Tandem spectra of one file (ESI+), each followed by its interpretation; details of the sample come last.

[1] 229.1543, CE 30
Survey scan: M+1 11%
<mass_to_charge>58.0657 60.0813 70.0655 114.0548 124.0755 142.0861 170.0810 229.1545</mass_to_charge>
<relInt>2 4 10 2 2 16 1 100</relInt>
[M]+ of C11H21N2O3, probably Tmap, CC(C(=O)N1CCCC1C(=O)[O-])[N+](C)(C)C. Elutes at 51 s.
Structure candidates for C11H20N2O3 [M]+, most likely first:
0.71 Tmap, CC(C(=O)N1CCCC1C(=O)[O-])[N+](C)(C)C
0.29 none of these

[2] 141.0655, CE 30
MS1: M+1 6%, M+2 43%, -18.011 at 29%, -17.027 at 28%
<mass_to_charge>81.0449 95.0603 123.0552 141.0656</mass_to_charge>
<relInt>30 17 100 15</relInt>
Main product ions: 123.0552 C6H7N2O+, 81.0449 C4H5N2+. Tentatively imidazole propionate, O=C(O)CCc1c[nH]cn1 (C6H8N2O2, [M+H]+). Likely class: Azoles. Elutes at 51 s.
Structure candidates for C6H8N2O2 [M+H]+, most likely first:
0.53 imidazole propionate, O=C(O)CCc1c[nH]cn1
0.05 2-(1,2-dihydropyrazin-2-yl)acetic acid, O=C(O)CC1C=NC=CN1
0.42 none of these

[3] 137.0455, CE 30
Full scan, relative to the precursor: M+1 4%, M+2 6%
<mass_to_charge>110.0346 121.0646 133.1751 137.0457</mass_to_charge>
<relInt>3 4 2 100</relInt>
Tentative composition C5H5N4O+. Elutes at 52 s.

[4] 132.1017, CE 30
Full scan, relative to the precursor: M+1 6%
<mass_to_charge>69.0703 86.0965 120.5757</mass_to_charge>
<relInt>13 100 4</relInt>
Likely formula C6H13NO2 ([M+H]+, ion C6H14NO2+). Elutes at 52 s.
Structure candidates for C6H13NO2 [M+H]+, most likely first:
0.41 Isoleucine, CCC(C)C(N)C(=O)O
0.13 Leucine, CC(C)CC(N)C(=O)O
0.04 Norleucine, CCCCC(N)C(=O)O
0.42 none of these

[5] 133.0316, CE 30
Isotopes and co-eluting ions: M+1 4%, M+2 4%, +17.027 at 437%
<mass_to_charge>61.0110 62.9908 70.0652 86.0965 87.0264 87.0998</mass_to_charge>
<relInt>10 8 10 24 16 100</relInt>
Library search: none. No formula scored well. Neutral losses: CH2O2 to 87.0264. Elutes at 52 s.

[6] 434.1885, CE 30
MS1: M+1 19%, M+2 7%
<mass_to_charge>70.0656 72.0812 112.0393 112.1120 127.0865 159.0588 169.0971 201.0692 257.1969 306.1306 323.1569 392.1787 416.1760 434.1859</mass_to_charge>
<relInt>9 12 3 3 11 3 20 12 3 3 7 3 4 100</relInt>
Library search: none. Tentative formulas, best first: C25H28N3O2S+ (92% of fragment height); C22H26F2N3O4+ (92% of fragment height). Neutral losses: C2H2O to 392.1787. Fragments with one fitting formula: 169.0971 C8H13N2O2+, 127.0865 C6H11N2O+, 72.0812 C4H10N+. Elutes at 53 s.

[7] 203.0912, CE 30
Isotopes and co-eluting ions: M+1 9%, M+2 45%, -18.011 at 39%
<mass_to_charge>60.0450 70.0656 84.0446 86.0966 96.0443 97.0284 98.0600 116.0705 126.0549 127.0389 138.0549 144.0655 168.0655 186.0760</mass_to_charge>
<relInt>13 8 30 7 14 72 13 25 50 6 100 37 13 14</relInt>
Tentative composition C9H15O5+. This ion alone may not settle the call. Much of the strong signal is not assigned to this ion. Elutes at 53 s.

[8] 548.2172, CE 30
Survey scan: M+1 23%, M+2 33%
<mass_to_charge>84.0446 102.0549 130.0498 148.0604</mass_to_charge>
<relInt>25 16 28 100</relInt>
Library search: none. Tentative formulas, best first: C20H38NO16+ (91% of fragment height); C24H40NO9P2+ (96% of fragment height). Fragments with one fitting formula: 130.0498 C5H8NO3+, 102.0549 C4H8NO2+, 84.0446 C4H6NO+. Possible markers: 84.0446 (glutamate or glutamine fragment). Elutes at 53 s.

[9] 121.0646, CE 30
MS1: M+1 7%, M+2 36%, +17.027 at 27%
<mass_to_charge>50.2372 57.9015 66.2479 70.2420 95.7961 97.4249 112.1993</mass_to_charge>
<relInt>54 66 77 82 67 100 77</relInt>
Tentative composition C8H9O+. This ion alone may not settle the call. Much of the strong signal is not assigned to this ion. Elutes at 54 s.

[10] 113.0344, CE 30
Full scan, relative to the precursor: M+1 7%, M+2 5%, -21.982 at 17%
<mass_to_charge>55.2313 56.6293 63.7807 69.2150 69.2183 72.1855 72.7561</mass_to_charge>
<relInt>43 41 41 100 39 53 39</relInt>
Tentative composition C4H5N2O2+. Possibly formed in the source. Much of the strong signal is not assigned to this ion. Elutes at 54 s.

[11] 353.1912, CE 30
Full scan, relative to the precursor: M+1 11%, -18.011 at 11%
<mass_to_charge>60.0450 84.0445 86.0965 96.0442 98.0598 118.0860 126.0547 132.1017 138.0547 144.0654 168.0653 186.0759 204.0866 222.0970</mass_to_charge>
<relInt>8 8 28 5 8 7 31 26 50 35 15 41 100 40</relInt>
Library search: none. No formula scored well. Fragments with one fitting formula: 144.0654 C6H10NO3+, 138.0547 C7H8NO2+, 126.0547 C6H8NO2+. Elutes at 55 s.

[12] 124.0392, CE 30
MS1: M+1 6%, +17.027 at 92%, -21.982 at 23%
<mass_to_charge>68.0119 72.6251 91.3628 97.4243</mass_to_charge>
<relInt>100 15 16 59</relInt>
Composition C6H6NO2+; not identified further. This ion alone may not settle the call. Elutes at 56 s.

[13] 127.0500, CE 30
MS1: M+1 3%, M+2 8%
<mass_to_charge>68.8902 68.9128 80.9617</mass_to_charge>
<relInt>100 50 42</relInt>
Tentative composition C5H7N2O2+. Much of the strong signal is not assigned to this ion. Elutes at 56 s.

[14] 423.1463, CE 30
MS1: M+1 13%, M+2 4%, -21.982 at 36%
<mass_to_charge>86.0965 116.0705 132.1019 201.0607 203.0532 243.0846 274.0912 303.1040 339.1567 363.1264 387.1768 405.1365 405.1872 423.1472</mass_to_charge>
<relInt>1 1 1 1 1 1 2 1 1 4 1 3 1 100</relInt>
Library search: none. No formula scored well. Neutral losses: H2O to 405.1365, C2H4O2 to 363.1264. Fragments with one fitting formula: 132.1019 C6H14NO2+, 116.0705 C5H10NO2+, 86.0965 C5H12N+. Possible markers: 86.0965 (leucine or isoleucine immonium). Elutes at 56 s.

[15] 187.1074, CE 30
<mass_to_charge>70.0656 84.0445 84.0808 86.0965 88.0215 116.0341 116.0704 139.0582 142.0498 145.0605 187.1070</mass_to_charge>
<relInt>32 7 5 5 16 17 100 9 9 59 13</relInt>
Likely formula C8H14N2O3 ([M+H]+, ion C8H15N2O3+). Likely class: Carboxylic acids and derivatives. This scan alone may not settle the call. The spectrum may be mixed. Elutes at 57 s.
Structure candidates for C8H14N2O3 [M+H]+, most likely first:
0.42 Alanyl-proline, CC(N)C(=O)N1CCCC1C(=O)O
0.03 1-[2-(methylamino)acetyl]pyrrolidine-2-carboxylic acid, CNCC(=O)N1CCCC1C(=O)O
0.55 none of these

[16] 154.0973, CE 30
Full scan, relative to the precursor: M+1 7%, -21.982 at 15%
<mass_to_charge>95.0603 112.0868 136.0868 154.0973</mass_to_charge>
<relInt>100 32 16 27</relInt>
[M+H]+ of C7H11N3O, probably N-Acetylhistamine, CC(=O)NCCc1c[nH]cn1. Elutes at 57 s.
Structure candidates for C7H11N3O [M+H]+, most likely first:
0.88 N-Acetylhistamine, CC(=O)NCCc1c[nH]cn1
0.12 none of these

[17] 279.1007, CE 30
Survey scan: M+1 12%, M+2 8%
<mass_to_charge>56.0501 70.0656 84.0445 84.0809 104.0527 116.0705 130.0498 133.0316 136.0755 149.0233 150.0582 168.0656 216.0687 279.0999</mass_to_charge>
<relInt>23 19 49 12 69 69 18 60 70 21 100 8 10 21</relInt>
Fragment formulas: 150.0582 C5H12NO2S+, 136.0755 C8H10NO+, 116.0705 C5H10NO2+. Tentatively gamma-Glutamylmethionine, CSCCC(NC(=O)CCC(N)C(=O)O)C(=O)O (C10H18N2O5S, [M+H]+). Likely class: Carboxylic acids and derivatives. Elutes at 58 s.
Structure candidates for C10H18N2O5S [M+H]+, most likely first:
0.53 gamma-Glutamylmethionine, CSCCC(NC(=O)CCC(N)C(=O)O)C(=O)O
0.47 none of these

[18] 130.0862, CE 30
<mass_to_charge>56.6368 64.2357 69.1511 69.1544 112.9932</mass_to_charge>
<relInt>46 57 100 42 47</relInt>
Composition C6H12NO2+; not identified further. This scan alone may not settle the call. Much of the strong signal is not assigned to this ion. The spectrum may be mixed. Elutes at 58 s.

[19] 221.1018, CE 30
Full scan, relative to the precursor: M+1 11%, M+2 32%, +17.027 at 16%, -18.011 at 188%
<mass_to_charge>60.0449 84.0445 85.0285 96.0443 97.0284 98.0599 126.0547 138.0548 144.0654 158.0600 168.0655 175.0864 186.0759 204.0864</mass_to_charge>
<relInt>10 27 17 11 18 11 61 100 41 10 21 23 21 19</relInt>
Tentative composition C9H17O6+. This spectrum alone may not be enough to confirm it. Much of the strong signal is not assigned to this ion. Elutes at 58 s.

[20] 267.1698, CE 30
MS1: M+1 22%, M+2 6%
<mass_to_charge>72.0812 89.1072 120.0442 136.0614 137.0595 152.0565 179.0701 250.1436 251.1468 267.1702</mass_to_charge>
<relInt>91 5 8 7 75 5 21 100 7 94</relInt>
Tentatively COc1cc(CCC(=O)NCCCCN)ccc1O or a related isomer (C14H22N2O3, [M+H]+). Likely class: Phenols. Elutes at 58 s.
Structure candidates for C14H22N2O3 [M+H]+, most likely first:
0.45 COc1cc(CCC(=O)NCCCCN)ccc1O
0.55 none of these

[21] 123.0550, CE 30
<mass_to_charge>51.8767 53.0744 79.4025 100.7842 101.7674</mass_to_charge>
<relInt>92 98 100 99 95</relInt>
Tentative composition C6H7N2O+. This scan alone may not settle the call. Much of the strong signal is not assigned to this ion. The spectrum may be mixed. Elutes at 58 s.

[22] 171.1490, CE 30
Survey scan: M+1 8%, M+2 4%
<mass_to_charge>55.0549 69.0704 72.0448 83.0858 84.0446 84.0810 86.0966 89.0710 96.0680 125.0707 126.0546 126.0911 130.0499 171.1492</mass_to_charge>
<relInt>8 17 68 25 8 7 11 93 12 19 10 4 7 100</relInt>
Tentatively 3-Cyclohexyl-1,1-dimethylurea, CN(C)C(=O)NC1CCCCC1 (C9H18N2O, [M+H]+). Elutes at 60 s.
Structure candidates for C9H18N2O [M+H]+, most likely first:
0.63 3-Cyclohexyl-1,1-dimethylurea, CN(C)C(=O)NC1CCCCC1
0.37 none of these

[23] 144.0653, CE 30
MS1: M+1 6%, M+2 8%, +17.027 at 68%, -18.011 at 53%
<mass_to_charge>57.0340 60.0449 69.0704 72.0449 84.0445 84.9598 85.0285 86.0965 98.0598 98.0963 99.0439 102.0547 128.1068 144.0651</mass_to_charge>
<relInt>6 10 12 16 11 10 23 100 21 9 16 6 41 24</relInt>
Composition C6H10NO3+; not identified further. Elutes at 60 s.

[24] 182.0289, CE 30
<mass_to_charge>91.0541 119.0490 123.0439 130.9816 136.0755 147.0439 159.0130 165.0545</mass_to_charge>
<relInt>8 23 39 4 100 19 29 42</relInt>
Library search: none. No formula scored well. The spectrum may be mixed. Elutes at 60 s.

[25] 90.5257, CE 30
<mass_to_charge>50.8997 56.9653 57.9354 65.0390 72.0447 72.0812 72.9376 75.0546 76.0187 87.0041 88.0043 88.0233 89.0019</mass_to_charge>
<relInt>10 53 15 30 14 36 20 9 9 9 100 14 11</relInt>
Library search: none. No formula scored well. The spectrum may be mixed. Elutes at 61 s.

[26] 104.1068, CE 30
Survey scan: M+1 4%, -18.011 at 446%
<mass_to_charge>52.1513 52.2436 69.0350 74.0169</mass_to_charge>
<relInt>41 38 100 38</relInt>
Tentative composition C5H14NO+. This ion alone may not settle the call. Much of the strong signal is not assigned to this ion. Elutes at 61 s.

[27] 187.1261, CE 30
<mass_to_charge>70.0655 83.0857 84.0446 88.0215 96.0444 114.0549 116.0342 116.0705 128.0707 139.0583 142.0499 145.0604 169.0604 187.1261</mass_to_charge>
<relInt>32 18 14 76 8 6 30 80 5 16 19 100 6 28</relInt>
Tentative composition C9H19N2S+. This scan alone may not settle the call. Much of the strong signal is not assigned to this ion. The spectrum may be mixed. Elutes at 61 s.

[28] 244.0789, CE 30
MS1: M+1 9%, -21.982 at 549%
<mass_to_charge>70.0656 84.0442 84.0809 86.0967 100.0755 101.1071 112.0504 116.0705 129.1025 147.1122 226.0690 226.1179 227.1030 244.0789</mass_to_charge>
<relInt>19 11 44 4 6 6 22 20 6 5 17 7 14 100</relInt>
Likely formula C8H15NO6 ([M+Na]+, ion C8H15NNaO6+). Elutes at 62 s.
Structure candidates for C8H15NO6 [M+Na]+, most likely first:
0.25 N-acetylglucosamine, CC(=O)NC1C(O)OC(CO)C(O)C1O
0.14 CN(C=O)C1C(O)OC(CO)C(O)C1O
0.09 N-Acetyl-D-Mannosamine, CC(=O)NC(C=O)C(O)C(O)C(O)CO
0.52 none of these

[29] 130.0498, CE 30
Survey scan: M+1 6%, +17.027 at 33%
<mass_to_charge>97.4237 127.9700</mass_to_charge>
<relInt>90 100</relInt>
Tentative composition C5H8NO3+. This scan alone may not settle the call. Much of the strong signal is not assigned to this ion. Elutes at 63 s.

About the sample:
Mass spectrometer: Thermo Scientific Q Exactive Plus
Repository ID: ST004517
